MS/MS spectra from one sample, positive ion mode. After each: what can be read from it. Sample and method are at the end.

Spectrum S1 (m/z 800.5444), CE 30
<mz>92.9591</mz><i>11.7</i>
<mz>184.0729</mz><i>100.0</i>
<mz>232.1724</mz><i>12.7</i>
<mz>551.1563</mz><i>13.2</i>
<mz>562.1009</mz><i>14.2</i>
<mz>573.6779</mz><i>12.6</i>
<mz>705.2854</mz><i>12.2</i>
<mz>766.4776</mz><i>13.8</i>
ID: Tentative composition C43H79NO10P+. This scan alone may not settle the call. Confidence 0.88. The spectrum may be mixed. Elutes at 506 s.
Peak formulas, by exact mass: 184.0729 = C5H15NO4P+

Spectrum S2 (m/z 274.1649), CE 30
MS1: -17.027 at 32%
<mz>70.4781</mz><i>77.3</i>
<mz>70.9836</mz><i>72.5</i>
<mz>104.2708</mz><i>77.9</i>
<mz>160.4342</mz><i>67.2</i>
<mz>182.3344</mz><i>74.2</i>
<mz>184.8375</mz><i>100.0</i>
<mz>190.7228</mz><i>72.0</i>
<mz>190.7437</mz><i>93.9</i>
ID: Tentative composition C13H24NO5+. This scan alone may not settle the call. Some main peaks are unassigned, so the spectrum may be mixed. Elutes at 506 s.

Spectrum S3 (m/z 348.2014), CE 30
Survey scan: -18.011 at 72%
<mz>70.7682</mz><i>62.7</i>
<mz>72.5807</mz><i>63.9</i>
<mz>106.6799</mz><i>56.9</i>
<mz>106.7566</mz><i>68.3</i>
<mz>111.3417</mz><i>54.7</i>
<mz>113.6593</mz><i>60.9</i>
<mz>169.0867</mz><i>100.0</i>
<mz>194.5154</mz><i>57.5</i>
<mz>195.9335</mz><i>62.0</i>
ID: Tentative composition C16H30NO7+. Another ion of the same compound would help confirm this. Some main peaks are unassigned, so the spectrum may be mixed. Elutes at 507 s.

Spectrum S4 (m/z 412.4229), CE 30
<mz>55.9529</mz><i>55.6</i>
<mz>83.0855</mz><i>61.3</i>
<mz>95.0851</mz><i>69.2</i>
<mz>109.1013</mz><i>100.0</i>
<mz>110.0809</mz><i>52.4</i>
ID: Ion C27H55O2+, likely [M+H]+ of C27H54O2; structure open. What was isolated is the M+1 isotope of that ion. Confidence 0.88. Elutes at 507 s.

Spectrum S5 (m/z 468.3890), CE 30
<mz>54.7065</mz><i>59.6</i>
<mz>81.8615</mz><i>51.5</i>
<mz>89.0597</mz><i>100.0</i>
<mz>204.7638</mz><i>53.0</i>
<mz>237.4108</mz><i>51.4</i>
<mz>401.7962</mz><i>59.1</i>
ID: Tentative composition C24H54NO7+. This scan alone may not settle the call. Some main peaks are unassigned, so the spectrum may be mixed. Elutes at 507 s.

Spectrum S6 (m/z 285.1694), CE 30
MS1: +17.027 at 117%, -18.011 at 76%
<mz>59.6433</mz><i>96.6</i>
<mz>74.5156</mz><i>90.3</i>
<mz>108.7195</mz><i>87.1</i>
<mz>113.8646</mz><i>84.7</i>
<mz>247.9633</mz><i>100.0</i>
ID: Tentative composition C15H25O5+. Another ion of the same compound would help confirm this. Some main peaks are unassigned, so the spectrum may be mixed. Elutes at 507 s.

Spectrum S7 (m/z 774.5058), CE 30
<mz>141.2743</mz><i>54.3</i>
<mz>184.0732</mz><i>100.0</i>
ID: Ion formula C42H74NNaO8P+; adduct and structure open. Another ion of the same compound would help confirm this. Confidence 0.91. Elutes at 508 s.

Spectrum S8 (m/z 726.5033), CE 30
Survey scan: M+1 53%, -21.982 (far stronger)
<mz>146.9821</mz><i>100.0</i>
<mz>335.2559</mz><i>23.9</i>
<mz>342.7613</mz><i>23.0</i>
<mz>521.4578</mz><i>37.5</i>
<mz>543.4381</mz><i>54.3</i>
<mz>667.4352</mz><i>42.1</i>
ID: Ion C38H74NNaO8P+, likely [M+Na]+ of C38H74NO8P; structure open. Class: Glycerophospholipids. Confidence 0.86. Elutes at 508 s.
Peak formulas, by exact mass: 146.9821 = C2H5NaO4P+ | 335.2559 = C19H36NaO3+ | 521.4578 = C36H59NO+•

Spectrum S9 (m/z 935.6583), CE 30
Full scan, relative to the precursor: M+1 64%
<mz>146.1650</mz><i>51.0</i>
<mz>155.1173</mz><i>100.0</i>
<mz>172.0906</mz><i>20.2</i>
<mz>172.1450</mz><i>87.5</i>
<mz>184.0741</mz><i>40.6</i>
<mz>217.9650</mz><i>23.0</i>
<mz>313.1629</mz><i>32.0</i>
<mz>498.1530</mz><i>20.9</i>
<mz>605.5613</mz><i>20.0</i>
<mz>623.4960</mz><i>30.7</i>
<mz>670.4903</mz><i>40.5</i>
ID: By mass alone: 155.1173 C8H15N2O+, 146.1650 C7H20N3+. Elutes at 508 s.

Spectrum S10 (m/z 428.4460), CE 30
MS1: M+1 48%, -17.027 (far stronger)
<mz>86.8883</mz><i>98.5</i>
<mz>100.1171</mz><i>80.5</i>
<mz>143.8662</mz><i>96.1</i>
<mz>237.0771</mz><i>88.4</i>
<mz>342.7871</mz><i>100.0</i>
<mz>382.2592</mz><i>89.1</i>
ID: Tentative composition C27H58NO2+. Another ion of the same compound would help confirm this. Some main peaks are unassigned, so the spectrum may be mixed. Elutes at 508 s.

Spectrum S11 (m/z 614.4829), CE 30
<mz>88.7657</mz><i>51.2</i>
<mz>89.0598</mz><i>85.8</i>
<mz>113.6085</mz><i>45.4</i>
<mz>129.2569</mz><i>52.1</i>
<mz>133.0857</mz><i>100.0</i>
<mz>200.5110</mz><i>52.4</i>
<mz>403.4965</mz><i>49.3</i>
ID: [M+NH4]+ of C31H64O10; a weak lead is CCCCCCCCCCCCCOCCOCCOCCOCCOCCOCCOCCOCCOCCO or something close to it. Elutes at 508 s.

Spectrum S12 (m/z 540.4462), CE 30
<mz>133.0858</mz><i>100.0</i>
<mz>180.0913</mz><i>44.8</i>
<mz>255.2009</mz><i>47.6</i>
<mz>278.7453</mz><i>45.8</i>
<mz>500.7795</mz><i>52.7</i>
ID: Ion formula C28H62NO8+; adduct and structure open. This scan alone may not settle the call. Some main peaks are unassigned, so the spectrum may be mixed. Elutes at 509 s.

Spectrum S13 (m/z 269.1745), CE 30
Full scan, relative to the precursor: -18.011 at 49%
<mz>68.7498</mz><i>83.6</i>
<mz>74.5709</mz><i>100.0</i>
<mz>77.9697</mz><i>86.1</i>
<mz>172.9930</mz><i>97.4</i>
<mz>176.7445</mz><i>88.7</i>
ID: Tentative composition C15H25O4+. This scan alone may not settle the call. Some main peaks are unassigned, so the spectrum may be mixed. Elutes at 509 s.

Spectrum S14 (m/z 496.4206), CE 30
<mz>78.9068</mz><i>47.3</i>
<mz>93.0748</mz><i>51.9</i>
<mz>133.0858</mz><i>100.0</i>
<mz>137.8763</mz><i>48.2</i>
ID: Tentative composition C26H58NO7+. Some main peaks are unassigned, so the spectrum may be mixed. Elutes at 509 s.

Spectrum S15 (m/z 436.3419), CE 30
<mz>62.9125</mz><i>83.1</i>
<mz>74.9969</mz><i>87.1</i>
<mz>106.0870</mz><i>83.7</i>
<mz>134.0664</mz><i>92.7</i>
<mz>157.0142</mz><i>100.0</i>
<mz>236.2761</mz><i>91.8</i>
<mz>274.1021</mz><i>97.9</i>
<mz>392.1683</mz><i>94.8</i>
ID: Tentative composition C26H46NO4+. This scan alone may not settle the call. Some main peaks are unassigned, so the spectrum may be mixed. The spectrum may be mixed. Elutes at 510 s.

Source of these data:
Organism: Caenorhabditis elegans
Mass spectrometer: Thermo Orbitrap ID-X Tribrid
Time: day 1 adult
Material: whole worms (day 1 adults)
Method: positive mode lipidomics, C18
Genotype: wild type
Medium: NGM plates with OP50, 51 mM NaCl
Run details: sample source: C.Elegans tissue
Data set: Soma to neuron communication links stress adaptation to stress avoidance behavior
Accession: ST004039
